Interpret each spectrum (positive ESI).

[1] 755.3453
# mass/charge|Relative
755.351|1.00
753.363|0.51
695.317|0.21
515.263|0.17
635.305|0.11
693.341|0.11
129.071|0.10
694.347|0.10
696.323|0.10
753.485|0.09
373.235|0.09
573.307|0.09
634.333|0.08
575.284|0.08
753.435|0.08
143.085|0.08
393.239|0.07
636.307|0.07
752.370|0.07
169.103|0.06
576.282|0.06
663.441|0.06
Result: Mass differences fit C6H12O6 to 575.284. Fragments with one fitting formula: 143.085 C11H11+. No confident formula. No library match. Retention 5.8 min.

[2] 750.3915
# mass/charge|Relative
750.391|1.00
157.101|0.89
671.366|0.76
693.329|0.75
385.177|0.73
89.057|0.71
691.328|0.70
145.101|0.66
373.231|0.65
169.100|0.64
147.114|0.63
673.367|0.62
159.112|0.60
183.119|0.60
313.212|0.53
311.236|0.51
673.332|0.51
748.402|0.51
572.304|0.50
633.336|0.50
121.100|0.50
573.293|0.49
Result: Tentative composition C35H60NO16+. A better scan would help confirm this. Retention 5.8 min.

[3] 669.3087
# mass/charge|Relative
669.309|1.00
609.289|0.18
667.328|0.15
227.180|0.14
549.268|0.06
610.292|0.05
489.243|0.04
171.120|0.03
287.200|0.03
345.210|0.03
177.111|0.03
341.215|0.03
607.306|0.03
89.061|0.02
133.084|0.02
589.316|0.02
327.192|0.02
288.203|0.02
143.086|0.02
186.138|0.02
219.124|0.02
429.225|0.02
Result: Tentative composition C31H50NaO14+. Retention 5.8 min.

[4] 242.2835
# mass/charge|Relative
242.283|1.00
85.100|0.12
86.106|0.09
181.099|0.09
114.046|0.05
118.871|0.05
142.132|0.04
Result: Ion formula C16H36N+; adduct and structure open. Retention 5.8 min.

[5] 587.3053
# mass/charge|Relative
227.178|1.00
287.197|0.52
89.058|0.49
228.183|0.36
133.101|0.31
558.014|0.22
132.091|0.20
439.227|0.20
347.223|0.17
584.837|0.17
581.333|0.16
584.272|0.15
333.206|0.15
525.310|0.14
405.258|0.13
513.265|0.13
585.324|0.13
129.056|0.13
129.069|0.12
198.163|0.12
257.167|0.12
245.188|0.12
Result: Tentative composition C29H47O12+. A better scan would help confirm this. Retention 5.8 min.

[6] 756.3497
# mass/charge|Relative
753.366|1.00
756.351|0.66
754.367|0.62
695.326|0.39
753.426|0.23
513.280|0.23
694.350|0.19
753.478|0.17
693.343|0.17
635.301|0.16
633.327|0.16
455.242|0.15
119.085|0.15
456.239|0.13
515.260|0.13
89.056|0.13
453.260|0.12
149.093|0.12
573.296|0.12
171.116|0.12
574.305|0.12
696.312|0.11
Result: Fragments with one fitting formula: 171.116 C13H15+, 119.085 C9H11+. No confident formula. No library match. Retention 5.8 min.

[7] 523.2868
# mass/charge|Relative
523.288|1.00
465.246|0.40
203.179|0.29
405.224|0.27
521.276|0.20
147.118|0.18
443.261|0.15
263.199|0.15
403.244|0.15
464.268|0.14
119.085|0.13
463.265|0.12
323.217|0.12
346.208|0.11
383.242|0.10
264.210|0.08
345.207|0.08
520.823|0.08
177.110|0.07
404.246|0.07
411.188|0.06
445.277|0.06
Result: C26H44NaO9+; most likely C26H44O9 as [M+Na]+. No structure assigned. Retention 5.8 min.

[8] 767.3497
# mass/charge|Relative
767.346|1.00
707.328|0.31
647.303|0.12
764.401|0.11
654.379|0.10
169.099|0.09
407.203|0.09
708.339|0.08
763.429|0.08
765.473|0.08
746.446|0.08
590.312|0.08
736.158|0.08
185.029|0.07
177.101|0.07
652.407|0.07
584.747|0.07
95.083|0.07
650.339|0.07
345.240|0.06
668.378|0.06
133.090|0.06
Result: Tentative composition C36H56NaO16+. A better scan would help confirm this. Retention 5.9 min.

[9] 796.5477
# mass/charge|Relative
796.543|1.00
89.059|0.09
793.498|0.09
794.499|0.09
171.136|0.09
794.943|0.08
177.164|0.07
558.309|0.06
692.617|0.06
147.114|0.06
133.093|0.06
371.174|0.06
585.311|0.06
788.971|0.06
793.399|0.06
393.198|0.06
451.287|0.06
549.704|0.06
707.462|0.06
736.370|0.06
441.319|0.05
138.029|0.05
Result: Tentatively the lipid PS O-38:5 (C44H78NO9P, [M+H]+). Retention 5.9 min.

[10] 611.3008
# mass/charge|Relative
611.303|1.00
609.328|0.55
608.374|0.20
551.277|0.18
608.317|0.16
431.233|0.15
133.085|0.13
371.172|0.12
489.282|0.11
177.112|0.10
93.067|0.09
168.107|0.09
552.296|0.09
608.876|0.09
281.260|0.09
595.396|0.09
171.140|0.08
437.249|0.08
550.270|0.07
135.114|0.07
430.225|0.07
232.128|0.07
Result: Tentative composition C29H48NaO12+. A better scan would help confirm this. Retention 5.9 min.

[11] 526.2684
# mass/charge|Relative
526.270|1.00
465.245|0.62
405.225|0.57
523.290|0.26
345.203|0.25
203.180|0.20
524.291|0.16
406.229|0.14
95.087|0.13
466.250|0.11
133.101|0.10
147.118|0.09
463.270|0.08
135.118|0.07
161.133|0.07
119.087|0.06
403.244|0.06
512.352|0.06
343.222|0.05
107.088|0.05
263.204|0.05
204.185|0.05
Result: Fragments with one fitting formula: 133.101 C10H13+. No confident formula. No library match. Retention 5.9 min.

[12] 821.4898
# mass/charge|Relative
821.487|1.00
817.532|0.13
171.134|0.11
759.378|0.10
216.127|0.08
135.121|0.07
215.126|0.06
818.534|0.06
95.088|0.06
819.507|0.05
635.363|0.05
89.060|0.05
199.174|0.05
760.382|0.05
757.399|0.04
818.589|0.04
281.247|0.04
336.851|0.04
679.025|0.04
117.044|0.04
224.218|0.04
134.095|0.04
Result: Fragments with one fitting formula: 117.044 C7H5N2+, 89.060 C4H9O2+. Commonly read as 89.060 (polyethylene glycol unit), though other structures fit. No confident formula. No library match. Retention 5.9 min.

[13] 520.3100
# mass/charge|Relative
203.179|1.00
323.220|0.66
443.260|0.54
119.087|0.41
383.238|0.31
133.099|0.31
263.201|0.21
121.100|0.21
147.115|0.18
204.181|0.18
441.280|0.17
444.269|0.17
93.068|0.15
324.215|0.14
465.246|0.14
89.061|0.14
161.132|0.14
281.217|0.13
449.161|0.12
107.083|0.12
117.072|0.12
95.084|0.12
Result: Ion formula C25H46NO10+; adduct and structure open. A better scan would help confirm this. Retention 5.9 min.

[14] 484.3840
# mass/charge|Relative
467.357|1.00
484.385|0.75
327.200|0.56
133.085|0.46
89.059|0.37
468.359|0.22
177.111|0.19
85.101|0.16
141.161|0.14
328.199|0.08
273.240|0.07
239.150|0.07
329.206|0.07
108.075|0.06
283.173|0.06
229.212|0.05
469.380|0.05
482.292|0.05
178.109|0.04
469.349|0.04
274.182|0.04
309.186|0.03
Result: C24H54NO8+; most likely C24H50O8 as [M+NH4]+. No structure assigned. A better scan would help confirm this. (p = 0.70). Retention 5.9 min.
Structure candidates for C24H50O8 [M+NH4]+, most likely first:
0.24 CCCCCCCCCCOCCOCCOCCOCCOCCOCCOCCO
0.04 CCCCCCCCCCC(O)COCCOCCOCCOCCOCCOCCO
0.72 something else
Peak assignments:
484.385: C24H54NO8+ precursor
467.357: C24H51O8+
327.200: C14H31O8+
177.111: C8H17O4+
89.059: C4H9O2+
85.101: C6H13+

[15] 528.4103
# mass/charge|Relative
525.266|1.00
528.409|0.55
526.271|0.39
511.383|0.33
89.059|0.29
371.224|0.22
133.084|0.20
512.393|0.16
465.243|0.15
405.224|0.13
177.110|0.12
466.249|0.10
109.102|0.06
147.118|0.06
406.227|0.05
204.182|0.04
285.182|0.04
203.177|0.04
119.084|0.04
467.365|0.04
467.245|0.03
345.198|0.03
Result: Tentative composition C26H58NO9+. A better scan would help confirm this. Retention 5.9 min.

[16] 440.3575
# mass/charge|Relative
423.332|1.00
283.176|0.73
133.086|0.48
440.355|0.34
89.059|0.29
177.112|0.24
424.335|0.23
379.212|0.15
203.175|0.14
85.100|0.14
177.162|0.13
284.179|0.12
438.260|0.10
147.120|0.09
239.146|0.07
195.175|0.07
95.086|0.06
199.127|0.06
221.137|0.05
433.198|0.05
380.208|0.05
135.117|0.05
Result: C22H50NO7+; most likely C22H46O7 as [M+NH4]+. No structure assigned. Likely class: Organooxygen compounds. A better scan would help confirm this. (p = 0.92). Retention 5.9 min.
Structure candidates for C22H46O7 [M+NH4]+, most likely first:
0.37 CCCCCCCCCCOCCOCCOCCOCCOCCOCCO
0.04 CCCCCCCCC(C)OCCOCCOCCOCCOCCOCCO (in silico)
0.04 CCCCCC(CCC)COCCOCCOCCOCCOCCOCCO
0.55 something else
Peak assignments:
440.355: C22H50NO7+ precursor
423.332: C22H47O7+
283.176: C12H27O7+
221.137: C10H21O5+
177.112: C8H17O4+
135.117: C10H15+
133.086: C6H13O3+
95.086: C7H11+
89.059: C4H9O2+

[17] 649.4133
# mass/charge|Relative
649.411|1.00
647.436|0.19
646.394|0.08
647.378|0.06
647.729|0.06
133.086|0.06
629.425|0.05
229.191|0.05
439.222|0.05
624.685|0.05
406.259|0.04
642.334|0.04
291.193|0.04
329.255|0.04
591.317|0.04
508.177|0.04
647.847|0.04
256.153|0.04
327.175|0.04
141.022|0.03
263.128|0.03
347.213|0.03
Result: Tentative composition C31H62NaO12+. Another ion of the same compound would help confirm this. Retention 6.0 min.

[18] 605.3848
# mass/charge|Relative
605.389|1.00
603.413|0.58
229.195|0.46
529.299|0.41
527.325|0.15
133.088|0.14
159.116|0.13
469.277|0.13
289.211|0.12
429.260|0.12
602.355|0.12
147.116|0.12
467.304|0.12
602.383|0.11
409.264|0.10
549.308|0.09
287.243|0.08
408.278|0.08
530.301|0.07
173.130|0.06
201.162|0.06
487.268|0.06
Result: Fragments with one fitting formula: 159.116 C12H15+, 147.116 C11H15+. No confident formula. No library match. Retention 6.0 min.

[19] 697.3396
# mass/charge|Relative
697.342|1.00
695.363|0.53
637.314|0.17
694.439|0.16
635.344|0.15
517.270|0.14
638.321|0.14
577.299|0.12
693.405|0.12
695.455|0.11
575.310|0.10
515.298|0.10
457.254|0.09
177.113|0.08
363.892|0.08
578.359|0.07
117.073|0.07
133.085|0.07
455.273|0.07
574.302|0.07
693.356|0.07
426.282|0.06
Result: Tentative composition C33H54NaO14+. A better scan would help confirm this. Retention 6.0 min.

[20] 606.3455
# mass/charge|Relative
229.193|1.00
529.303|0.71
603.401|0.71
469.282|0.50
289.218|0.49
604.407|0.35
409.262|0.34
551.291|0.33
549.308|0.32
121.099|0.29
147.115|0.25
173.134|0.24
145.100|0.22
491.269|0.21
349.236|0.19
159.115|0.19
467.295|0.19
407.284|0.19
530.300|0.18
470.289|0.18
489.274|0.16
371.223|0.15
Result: Tentative composition C29H52NO12+. A better scan would help confirm this. Retention 6.0 min.

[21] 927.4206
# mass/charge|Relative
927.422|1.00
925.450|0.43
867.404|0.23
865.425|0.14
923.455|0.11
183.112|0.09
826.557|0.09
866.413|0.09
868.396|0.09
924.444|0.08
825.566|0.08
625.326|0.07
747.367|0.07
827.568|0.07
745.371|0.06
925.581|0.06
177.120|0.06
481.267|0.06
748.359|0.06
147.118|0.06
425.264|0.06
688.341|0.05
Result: Tentative composition C43H68NaO20+. A better scan would help confirm this. Retention 6.0 min.

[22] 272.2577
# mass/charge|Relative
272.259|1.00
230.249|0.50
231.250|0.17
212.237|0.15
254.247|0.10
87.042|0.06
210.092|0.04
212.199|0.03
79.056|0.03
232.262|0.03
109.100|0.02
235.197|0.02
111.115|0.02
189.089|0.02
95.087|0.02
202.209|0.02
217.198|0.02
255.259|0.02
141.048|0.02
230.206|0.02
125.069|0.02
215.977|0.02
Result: Ion formula C16H34NO2+; adduct and structure open. A better scan would help confirm this. (p = 0.94). Retention 6.1 min.
Peak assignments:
272.259: C16H34NO2+ precursor
254.247: C16H32NO+
230.249: C14H32NO+
212.237: C14H30N+
212.199: C13H26NO+
109.100: C8H13+

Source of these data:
Species: Homo sapiens
Acquired on: maXis impact HD
Material: stool (fecal swab)
Extract: 90% ethanol-water
Method: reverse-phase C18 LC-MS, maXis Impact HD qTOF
Dataset: American Gut Phase 1 - Metabolomics
Tags: human, stool, fecal, metabolome
